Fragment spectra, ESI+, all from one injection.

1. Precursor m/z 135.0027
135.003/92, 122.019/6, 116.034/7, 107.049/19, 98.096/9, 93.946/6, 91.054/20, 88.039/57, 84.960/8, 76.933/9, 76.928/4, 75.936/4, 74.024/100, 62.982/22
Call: No annotation. It comes off at 0.5 min.

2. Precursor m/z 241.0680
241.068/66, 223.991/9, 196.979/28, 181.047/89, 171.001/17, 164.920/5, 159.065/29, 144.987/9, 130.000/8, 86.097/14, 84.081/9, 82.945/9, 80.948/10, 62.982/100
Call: Precursor loses C2H4O2 to 181.047. It comes off at 0.6 min.

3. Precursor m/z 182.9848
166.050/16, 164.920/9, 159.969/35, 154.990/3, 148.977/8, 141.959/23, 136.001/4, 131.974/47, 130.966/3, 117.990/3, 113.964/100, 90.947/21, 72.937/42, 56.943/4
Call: Likely inorganic or metal-containing ion. It comes off at 0.6 min.

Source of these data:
Organism: Escherichia coli
Mass spectrometer: Q Exactive
Preparation in this study: Cultures extracted with solvent; analysed by C18 reversed-phase UHPLC on a Thermo Q Exactive in positive mode.
Method: C18 RP-UHPLC positive, Q Exactive
Data set: cheese cultures - Jan 2018
